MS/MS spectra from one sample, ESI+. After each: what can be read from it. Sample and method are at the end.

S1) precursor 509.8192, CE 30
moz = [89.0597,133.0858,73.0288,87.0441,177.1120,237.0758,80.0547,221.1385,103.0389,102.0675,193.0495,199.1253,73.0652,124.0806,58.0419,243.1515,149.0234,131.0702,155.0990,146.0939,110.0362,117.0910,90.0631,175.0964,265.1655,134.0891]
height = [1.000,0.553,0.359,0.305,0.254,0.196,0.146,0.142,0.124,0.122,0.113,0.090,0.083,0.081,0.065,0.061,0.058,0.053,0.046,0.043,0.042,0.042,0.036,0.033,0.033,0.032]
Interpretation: Fragments with one fitting formula: 131.0702 C6H11O3+, 103.0389 C4H7O3+, 89.0597 C4H9O2+, 87.0441 C4H7O2+, 73.0652 C4H9O+, 73.0288 C3H5O2+. Possible markers: 89.0597 (polyethylene glycol unit). No formula scored well. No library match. The spectrum may be mixed. Elutes at 10.4 min.

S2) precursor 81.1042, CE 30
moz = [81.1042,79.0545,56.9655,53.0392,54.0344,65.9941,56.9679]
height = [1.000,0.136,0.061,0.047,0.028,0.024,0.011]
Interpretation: No formula scored well. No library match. Elutes at 7.5 min.

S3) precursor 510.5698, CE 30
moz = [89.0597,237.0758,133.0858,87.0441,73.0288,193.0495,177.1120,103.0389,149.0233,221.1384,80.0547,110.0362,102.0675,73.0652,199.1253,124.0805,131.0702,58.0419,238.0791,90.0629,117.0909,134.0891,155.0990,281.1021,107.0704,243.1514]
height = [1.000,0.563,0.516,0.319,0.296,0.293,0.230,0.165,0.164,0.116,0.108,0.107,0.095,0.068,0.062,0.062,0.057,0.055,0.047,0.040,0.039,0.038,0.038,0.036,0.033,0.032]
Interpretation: Fragments with one fitting formula: 131.0702 C6H11O3+, 103.0389 C4H7O3+, 89.0597 C4H9O2+, 87.0441 C4H7O2+, 73.0652 C4H9O+, 73.0288 C3H5O2+. Possible markers: 89.0597 (polyethylene glycol unit). No formula scored well. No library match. The spectrum may be mixed. Elutes at 10.4 min.

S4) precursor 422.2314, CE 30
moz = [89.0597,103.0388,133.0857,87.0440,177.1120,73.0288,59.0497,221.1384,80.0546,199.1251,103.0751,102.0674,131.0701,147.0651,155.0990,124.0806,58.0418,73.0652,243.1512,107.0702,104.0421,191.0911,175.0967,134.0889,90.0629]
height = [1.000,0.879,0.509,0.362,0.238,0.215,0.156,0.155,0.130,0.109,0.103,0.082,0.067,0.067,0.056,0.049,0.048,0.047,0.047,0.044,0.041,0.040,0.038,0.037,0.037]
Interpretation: Fragments with one fitting formula: 147.0651 C6H11O4+, 131.0701 C6H11O3+, 103.0751 C5H11O2+, 103.0388 C4H7O3+, 89.0597 C4H9O2+, 87.0440 C4H7O2+, 73.0288 C3H5O2+, 59.0497 C3H7O+. Possible markers: 89.0597 (polyethylene glycol unit). Tentative formulas, best first: C19H37NO7P+ (90% of fragment height). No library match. The spectrum may be mixed. Elutes at 8.3 min.

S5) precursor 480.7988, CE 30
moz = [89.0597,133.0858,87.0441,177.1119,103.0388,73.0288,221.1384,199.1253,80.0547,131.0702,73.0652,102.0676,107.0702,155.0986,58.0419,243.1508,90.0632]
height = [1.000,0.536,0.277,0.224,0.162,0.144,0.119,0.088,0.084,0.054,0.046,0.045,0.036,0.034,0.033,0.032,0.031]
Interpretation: Reads as multiply charged ion. This ion alone may not settle the call. The spectrum may be mixed. Elutes at 8.4 min.

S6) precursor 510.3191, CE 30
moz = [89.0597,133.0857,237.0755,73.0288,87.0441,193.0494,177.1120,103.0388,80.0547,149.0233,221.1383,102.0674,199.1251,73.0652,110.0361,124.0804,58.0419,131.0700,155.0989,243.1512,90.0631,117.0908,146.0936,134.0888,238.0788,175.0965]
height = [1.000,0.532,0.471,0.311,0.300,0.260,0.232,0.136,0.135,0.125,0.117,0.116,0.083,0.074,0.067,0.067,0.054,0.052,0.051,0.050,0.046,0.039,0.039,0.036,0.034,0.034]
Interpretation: Tentative formulas, best first: C24H49NO8P+ (92% of fragment height); C25H49ClNO7+ (90% of fragment height). If right, neutral C24H48NO8P, [M+H]+. Under C24H49NO8P+: fragment formulas: 237.0755 C12H13O5+, 221.1383 C10H21O5+, 193.0494 C10H9O4+, 177.1120 C8H17O4+, 149.0233 C8H5O3+, 131.0700 C6H11O3+, 103.0388 C4H7O3+, 89.0597 C4H9O2+, 87.0441 C4H7O2+, 73.0652 C4H9O+, 73.0288 C3H5O2+. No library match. The spectrum may be mixed. Elutes at 10.4 min.

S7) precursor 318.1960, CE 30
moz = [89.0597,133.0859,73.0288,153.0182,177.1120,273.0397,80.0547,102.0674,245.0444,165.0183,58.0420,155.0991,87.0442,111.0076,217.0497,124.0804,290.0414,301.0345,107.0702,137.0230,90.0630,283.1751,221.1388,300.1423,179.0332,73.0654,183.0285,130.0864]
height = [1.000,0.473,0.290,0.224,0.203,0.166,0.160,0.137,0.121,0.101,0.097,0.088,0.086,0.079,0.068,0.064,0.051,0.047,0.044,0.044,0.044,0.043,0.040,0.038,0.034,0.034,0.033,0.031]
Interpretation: Fragments with one fitting formula: 111.0076 C5H3O3+, 89.0597 C4H9O2+, 87.0442 C4H7O2+, 73.0288 C3H5O2+. Possible markers: 89.0597 (polyethylene glycol unit). No formula scored well. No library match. Elutes at 8.3 min.

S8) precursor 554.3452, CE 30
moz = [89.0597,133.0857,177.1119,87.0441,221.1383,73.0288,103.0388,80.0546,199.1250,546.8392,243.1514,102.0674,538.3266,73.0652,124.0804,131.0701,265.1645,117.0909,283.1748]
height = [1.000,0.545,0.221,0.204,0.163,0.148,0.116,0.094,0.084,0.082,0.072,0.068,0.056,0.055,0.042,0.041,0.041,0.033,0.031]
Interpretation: Fragments with one fitting formula: 103.0388 C4H7O3+, 89.0597 C4H9O2+, 87.0441 C4H7O2+, 73.0652 C4H9O+, 73.0288 C3H5O2+. Possible markers: 89.0597 (polyethylene glycol unit). No formula scored well. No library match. The spectrum may be mixed. Elutes at 8.9 min.

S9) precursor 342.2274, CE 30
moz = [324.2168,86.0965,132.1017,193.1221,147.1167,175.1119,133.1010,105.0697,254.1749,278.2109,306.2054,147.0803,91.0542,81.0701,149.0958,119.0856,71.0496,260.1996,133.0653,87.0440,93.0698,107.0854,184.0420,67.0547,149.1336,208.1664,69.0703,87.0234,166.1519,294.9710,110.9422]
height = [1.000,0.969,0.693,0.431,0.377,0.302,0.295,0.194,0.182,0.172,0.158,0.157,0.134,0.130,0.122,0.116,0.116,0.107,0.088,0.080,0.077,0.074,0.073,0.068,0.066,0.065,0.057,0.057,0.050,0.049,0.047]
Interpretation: [M+H]+ of C18H31NO5; a weak lead is CCC(C)C(NC(=O)CC1CCC(=O)C1CCCCCO)C(=O)O or something close to it. Likely class: Carboxylic acids and derivatives. Elutes at 8.8 min.
Chance of each structure for C18H31NO5 [M+H]+: 36% CCC(C)C(NC(=O)CC1CCC(=O)C1CCCCCO)C(=O)O; 64% none of these
Fragment ions: 67.0547 = C5H7+; 69.0703 = C5H9+; 71.0496 = C4H7O+; 81.0701 = C6H9+; 86.0965 = C5H12N+; 87.0440 = C4H7O2+; 91.0542 = C7H7+; 93.0698 = C7H9+; 105.0697 = C8H9+; 107.0854 = C8H11+; 119.0856 = C9H11+; 132.1017 = C6H14NO2+; 133.0653 = C9H9O+; 147.0803 = C10H11O+; 147.1167 = C11H15+; 149.0958 = C10H13O+; 175.1119 = C12H15O+; 193.1221 = C12H17O2+; 254.1749 = C14H24NO3+ loss of C4H8O2; 278.2109 = C17H28NO2+ loss of CH2O2 + H2O; 306.2054 = C18H28NO3+ loss of 2 H2O; 324.2168 = C18H30NO4+ loss of H2O

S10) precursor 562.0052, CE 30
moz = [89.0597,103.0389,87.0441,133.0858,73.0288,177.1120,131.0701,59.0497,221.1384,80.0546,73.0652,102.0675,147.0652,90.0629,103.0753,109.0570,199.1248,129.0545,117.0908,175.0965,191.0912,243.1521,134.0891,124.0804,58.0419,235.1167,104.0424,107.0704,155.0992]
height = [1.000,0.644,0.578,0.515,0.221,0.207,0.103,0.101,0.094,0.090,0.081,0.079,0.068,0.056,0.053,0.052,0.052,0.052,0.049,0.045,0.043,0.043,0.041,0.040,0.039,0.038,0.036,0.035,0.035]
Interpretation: Fragments with one fitting formula: 147.0652 C6H11O4+, 131.0701 C6H11O3+, 129.0545 C6H9O3+, 103.0753 C5H11O2+, 103.0389 C4H7O3+, 89.0597 C4H9O2+, 87.0441 C4H7O2+, 73.0652 C4H9O+, 73.0288 C3H5O2+, 59.0497 C3H7O+. Possible markers: 89.0597 (polyethylene glycol unit). No formula scored well. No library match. The spectrum may be mixed. Elutes at 10.1 min.

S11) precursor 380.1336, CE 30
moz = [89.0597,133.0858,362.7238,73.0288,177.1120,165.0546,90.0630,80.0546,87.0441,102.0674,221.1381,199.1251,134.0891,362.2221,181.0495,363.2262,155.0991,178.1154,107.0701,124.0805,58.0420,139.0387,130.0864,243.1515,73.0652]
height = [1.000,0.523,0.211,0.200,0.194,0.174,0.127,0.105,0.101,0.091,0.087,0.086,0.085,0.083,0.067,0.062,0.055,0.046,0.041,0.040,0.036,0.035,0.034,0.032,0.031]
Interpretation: Tentative composition C18H22NO8+. The spectrum may be mixed. Elutes at 7.7 min.
Fragment ions: 73.0288 = C3H5O2+; 87.0441 = C4H7O2+; 89.0597 = C4H9O2+; 107.0701 = C4H11O3+; 165.0546 = C9H9O3+; 177.1120 = C8H17O4+; 181.0495 = C9H9O4+

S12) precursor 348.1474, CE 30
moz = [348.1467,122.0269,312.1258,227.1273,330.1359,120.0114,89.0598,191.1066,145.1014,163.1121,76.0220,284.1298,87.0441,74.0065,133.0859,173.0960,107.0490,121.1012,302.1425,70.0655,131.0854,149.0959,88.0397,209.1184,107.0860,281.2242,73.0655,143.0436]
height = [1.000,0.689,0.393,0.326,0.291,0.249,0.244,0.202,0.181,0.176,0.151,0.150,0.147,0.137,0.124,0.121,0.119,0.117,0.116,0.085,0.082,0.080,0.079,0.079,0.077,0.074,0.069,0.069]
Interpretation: Ion C15H26NO6S+, likely [M+H]+ of C15H25NO6S; structure open. Elutes at 7.2 min.
Chance of each structure for C15H25NO6S [M+H]+: 6% NC(CSC(C=CCCCCCCC(=O)O)CC(=O)O)C(=O)O (in silico); 4% NC(CSC1CC(=O)OC1CCCCCCCC(=O)O)C(=O)O (in silico); 90% none of these
Fragment ions: 70.0655 = C4H8N+; 73.0655 = C4H9O+; 74.0065 = C2H4NS+; 76.0220 = C2H6NS+; 87.0441 = C4H7O2+; 88.0397 = C3H6NO2+; 89.0598 = C4H9O2+; 107.0490 = C7H7O+; 107.0860 = C8H11+; 120.0114 = C3H6NO2S+; 121.1012 = C9H13+; 122.0269 = C3H8NO2S+; 131.0854 = C10H11+; 145.1014 = C11H13+; 149.0959 = C10H13O+; 163.1121 = C11H15O+; 173.0960 = C12H13O+; 191.1066 = C12H15O2+; 227.1273 = C12H19O4+; 302.1425 = C14H24NO4S+ loss of CH2O2; 312.1258 = C15H22NO4S+ loss of 2 H2O; 330.1359 = C15H24NO5S+ loss of H2O; 348.1467 = C15H26NO6S+ (precursor)

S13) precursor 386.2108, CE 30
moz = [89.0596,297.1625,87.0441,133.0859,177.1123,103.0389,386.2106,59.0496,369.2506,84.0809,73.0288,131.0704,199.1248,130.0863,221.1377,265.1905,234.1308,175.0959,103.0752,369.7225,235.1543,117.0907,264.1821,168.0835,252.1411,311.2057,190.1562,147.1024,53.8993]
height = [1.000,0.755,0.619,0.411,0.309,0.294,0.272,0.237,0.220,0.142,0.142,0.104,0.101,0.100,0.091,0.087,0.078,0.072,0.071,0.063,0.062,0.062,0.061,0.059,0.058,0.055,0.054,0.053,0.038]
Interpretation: Fragments with one fitting formula: 131.0704 C6H11O3+, 130.0863 C6H12NO2+, 117.0907 C6H13O2+, 103.0752 C5H11O2+, 103.0389 C4H7O3+, 89.0596 C4H9O2+, 87.0441 C4H7O2+, 84.0809 C5H10N+, 73.0288 C3H5O2+, 59.0496 C3H7O+. Possible markers: 89.0596 (polyethylene glycol unit). No formula scored well. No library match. The spectrum may be mixed. Elutes at 7.5 min.

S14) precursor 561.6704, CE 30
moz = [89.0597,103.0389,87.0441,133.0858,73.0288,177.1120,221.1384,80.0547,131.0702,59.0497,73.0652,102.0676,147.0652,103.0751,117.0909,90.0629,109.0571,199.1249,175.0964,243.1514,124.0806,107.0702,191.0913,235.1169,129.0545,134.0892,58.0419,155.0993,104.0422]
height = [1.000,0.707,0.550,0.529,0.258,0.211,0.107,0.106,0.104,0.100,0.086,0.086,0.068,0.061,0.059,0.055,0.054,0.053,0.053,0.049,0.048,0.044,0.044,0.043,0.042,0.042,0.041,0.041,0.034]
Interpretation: Fragments with one fitting formula: 147.0652 C6H11O4+, 131.0702 C6H11O3+, 117.0909 C6H13O2+, 103.0751 C5H11O2+, 103.0389 C4H7O3+, 89.0597 C4H9O2+, 87.0441 C4H7O2+, 73.0652 C4H9O+, 73.0288 C3H5O2+, 59.0497 C3H7O+. Possible markers: 89.0597 (polyethylene glycol unit). No formula scored well. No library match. The spectrum may be mixed. Elutes at 10.1 min.

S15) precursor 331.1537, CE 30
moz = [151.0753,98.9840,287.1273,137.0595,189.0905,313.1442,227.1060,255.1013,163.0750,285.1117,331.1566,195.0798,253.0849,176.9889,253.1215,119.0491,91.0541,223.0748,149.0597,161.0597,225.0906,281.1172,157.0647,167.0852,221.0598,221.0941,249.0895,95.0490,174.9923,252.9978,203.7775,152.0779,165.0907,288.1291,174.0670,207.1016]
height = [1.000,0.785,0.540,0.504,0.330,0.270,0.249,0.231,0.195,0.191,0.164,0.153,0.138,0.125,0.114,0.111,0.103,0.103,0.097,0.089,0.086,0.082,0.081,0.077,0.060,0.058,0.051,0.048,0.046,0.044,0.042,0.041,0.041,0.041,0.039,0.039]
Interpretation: Ion C19H23O5+, likely [M+H]+ of C19H22O5; structure open. Elutes at 8.9 min.
Fragment ions: 91.0541 = C7H7+; 95.0490 = C6H7O+; 119.0491 = C8H7O+; 137.0595 = C8H9O2+; 149.0597 = C9H9O2+; 151.0753 = C9H11O2+; 157.0647 = C11H9O+; 161.0597 = C10H9O2+; 163.0750 = C10H11O2+; 165.0907 = C10H13O2+; 167.0852 = C13H11+; 189.0905 = C12H13O2+; 195.0798 = C14H11O+; 225.0906 = C15H13O2+; 227.1060 = C15H15O2+; 253.0849 = C16H13O3+ loss of C3H10O2; 253.1215 = C17H17O2+ loss of C2H6O3; 255.1013 = C16H15O3+ loss of C3H8O2; 281.1172 = C18H17O3+ loss of CH6O2; 285.1117 = C17H17O4+ loss of C2H6O; 287.1273 = C17H19O4+ loss of C2H4O; 313.1442 = C19H21O4+ loss of H2O; 331.1566 = C19H23O5+ (precursor)

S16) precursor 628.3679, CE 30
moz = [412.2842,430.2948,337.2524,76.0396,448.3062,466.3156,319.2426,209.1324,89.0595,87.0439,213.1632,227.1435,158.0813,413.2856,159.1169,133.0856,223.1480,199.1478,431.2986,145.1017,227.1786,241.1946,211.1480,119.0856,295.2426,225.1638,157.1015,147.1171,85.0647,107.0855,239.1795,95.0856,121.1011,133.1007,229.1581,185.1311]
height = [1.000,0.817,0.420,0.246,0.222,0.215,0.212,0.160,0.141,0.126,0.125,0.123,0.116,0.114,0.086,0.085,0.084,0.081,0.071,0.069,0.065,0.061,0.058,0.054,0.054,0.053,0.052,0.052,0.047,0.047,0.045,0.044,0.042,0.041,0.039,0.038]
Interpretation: Ion C32H54NO11+, likely [M+H]+ of C32H53NO11; structure open. Likely class: Steroids and steroid derivatives. Elutes at 8.9 min.
Chance of each structure for C32H53NO11 [M+H]+: 8% CC(CCC(=O)NCC(=O)O)C1CCC2C3C(O)CC4CC(OC5OC(CO)C(O)C(O)C5O)CCC4(C)C3CC(O)C12C (in silico); 3% CC(CCC(=O)NCC(=O)O)C1CCC2C3C(O)CC4CC(O)CCC4(C)C3CC(OC3OC(CO)C(O)C(O)C3O)C12C (in silico); 89% none of these
Fragment ions: 76.0396 = C2H6NO2+; 85.0647 = C5H9O+; 87.0439 = C4H7O2+; 89.0595 = C4H9O2+; 95.0856 = C7H11+; 107.0855 = C8H11+; 119.0856 = C9H11+; 121.1011 = C9H13+; 145.1017 = C11H13+; 147.1171 = C11H15+; 157.1015 = C12H13+; 158.0813 = C7H12NO3+; 159.1169 = C12H15+; 199.1478 = C15H19+; 209.1324 = C16H17+; 211.1480 = C16H19+; 213.1632 = C16H21+; 223.1480 = C17H19+; 225.1638 = C17H21+; 227.1435 = C16H19O+; 227.1786 = C17H23+; 239.1795 = C18H23+; 241.1946 = C18H25+; 295.2426 = C22H31+; 319.2426 = C24H31+; 337.2524 = C24H33O+; 430.2948 = C26H40NO4+; 448.3062 = C26H42NO5+; 466.3156 = C26H44NO6+

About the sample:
Acquired on: Thermo Scientific Q Exactive Plus
